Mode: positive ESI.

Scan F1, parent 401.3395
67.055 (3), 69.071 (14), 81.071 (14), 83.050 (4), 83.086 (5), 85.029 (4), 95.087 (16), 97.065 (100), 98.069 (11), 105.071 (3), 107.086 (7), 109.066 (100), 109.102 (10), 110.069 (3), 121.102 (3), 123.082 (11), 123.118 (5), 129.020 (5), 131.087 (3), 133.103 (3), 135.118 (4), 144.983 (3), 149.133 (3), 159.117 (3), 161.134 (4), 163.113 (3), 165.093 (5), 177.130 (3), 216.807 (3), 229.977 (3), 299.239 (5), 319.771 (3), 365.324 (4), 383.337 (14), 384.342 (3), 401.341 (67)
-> Likely formula C27H44O2 ([M+H]+, ion C27H45O2+). Class: Steroids and steroid derivatives. Estimated probability 0.96. Eluted at 5.8 min.
Peak formulas, by exact mass: 69.071 = C5H9+ | 81.071 = C6H9+ | 83.086 = C6H11+ | 95.087 = C7H11+ | 97.065 = C6H9O+ | 107.086 = C8H11+ | 109.102 = C8H13+ | 123.118 = C9H15+ | 299.239 = C21H31O+ | 401.341 = C27H45O2+ (precursor)
Ranked candidates for C27H44O2 [M+H]+: CC(C)CC(O)CC(C)C1CCC2C3CCC4=CC(=O)CCC4(C)C3CCC12C: 0.18 | 3-oxocholest-4-en-26-ol, CC(CO)CCCC(C)C1CCC2C3CCC4=CC(=O)CCC4(C)C3CCC12C: 0.16 | 25-Hydroxycholest-4-en-3-one, CC(CCCC(C)(C)O)C1CCC2C3CCC4=CC(=O)CCC4(C)C3CCC12C: 0.07 | CC(C)CCC(O)C(C)C1CCC2C3CCC4=CC(=O)CCC4(C)C3CCC12C: 0.05 | CC(C)C(O)CCC(C)C1CCC2C3CCC4=CC(=O)CCC4(C)C3CCC12C (in silico): 0.03 | other: 0.51

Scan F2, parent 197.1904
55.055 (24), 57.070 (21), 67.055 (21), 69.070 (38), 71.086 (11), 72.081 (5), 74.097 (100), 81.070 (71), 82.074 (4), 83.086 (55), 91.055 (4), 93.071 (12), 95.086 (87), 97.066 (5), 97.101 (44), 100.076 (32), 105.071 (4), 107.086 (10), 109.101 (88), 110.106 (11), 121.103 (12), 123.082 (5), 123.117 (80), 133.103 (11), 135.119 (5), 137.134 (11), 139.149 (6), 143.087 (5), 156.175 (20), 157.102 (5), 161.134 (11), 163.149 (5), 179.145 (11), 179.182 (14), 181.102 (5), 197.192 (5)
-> Composition C13H25O+; not identified further. Estimated probability 0.92. Eluted at 5.3 min.
Peak formulas, by exact mass: 55.055 = C4H7+ | 57.070 = C4H9+ | 67.055 = C5H7+ | 69.070 = C5H9+ | 71.086 = C5H11+ | 81.070 = C6H9+ | 83.086 = C6H11+ | 93.071 = C7H9+ | 95.086 = C7H11+ | 97.066 = C6H9O+ | 97.101 = C7H13+ | 107.086 = C8H11+ (loss of C5H14O) | 109.101 = C8H13+ (loss of C5H12O) | 123.117 = C9H15+ (loss of C4H10O) | 139.149 = C10H19+ (loss of C3H6O) | 163.149 = C12H19+ (loss of CH6O) | 197.192 = C13H25O+ (precursor)

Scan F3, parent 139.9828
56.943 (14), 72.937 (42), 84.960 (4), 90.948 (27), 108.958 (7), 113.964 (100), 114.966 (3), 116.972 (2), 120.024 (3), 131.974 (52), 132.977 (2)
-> Reads as inorganic or metal-containing ion. Estimated probability 0.80. Eluted at 8.2 min.

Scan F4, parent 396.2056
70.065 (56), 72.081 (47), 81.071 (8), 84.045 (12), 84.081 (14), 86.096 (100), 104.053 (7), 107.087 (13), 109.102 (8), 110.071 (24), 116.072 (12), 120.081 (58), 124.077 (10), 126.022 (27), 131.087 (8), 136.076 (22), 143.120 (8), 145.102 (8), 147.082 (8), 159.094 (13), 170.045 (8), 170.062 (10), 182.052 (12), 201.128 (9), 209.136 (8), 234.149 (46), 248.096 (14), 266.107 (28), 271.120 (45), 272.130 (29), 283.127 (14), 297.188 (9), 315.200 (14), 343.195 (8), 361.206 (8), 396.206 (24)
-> Low-mass fragments fit 120.081 C8H10N+, 109.102 C8H13+, 107.087 C8H11+, 86.096 C5H12N+, 84.081 C5H10N+, 84.045 C4H6NO+, 81.071 C6H9+, 72.081 C4H10N+, 70.065 C4H8N+. Eluted at 2.8 min.

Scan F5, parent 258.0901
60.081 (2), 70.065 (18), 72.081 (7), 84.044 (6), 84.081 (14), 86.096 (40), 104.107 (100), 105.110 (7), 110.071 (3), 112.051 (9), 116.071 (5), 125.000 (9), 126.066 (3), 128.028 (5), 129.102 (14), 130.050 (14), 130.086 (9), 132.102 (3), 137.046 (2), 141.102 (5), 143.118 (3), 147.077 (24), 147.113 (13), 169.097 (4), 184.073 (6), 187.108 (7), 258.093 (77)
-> Low-mass fragments fit 130.050 C5H8NO3+, 116.071 C5H10NO2+, 104.107 C5H14NO+, 86.096 C5H12N+, 84.081 C5H10N+, 84.044 C4H6NO+, 72.081 C4H10N+, 70.065 C4H8N+. Candidate ion formulas, none certain: C10H16N3O3S+ (89% of fragment height). Eluted at 0.4 min.

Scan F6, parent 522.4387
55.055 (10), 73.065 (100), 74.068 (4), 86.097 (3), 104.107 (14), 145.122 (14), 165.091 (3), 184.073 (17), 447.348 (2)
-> Low-mass fragments fit 104.107 C5H14NO+, 55.055 C4H7+. Candidate ion formulas, none certain: C28H60NO7+ (80% of fragment height). Eluted at 5.7 min.

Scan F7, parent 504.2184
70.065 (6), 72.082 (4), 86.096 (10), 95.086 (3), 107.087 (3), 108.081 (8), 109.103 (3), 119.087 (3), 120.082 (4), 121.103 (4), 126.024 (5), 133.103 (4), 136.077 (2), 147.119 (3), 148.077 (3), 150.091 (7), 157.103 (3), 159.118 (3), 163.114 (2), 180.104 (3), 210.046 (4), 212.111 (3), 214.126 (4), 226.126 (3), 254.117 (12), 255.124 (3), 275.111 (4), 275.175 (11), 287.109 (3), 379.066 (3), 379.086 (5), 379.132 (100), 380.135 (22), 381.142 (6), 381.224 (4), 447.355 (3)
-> Low-mass fragments fit 108.081 C7H10N+, 86.096 C5H12N+, 70.065 C4H8N+. Eluted at 3.3 min.

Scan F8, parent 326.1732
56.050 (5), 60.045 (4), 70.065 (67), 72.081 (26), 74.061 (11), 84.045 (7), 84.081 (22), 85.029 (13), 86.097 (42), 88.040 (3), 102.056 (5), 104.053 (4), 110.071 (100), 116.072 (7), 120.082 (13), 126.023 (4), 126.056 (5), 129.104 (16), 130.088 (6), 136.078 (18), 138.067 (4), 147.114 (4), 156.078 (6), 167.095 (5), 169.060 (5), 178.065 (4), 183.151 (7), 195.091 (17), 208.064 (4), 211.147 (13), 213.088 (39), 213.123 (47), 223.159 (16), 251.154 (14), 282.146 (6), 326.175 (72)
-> Low-mass fragments fit 116.072 C5H10NO2+, 86.097 C5H12N+, 85.029 C4H5O2+, 84.081 C5H10N+, 84.045 C4H6NO+, 74.061 C3H8NO+, 72.081 C4H10N+, 70.065 C4H8N+. Eluted at 1.2 min.

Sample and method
Source: Mus musculus
Instrument: Q-Exactive
Preparation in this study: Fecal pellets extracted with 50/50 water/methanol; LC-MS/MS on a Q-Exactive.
Material: feces
Time: collection 4
Latitude and longitude as deposited: 32.84 N, 117.26 W
Treatment: intermittent hypoxia (IHH)
Genotype: LDLR knockout
Setting: In chamber
Cage: 6
Medium: high-fat diet
Extract: 50/50 water/methanol
Dose: 6 weeks
Title: Mouse Fecal Metabolites
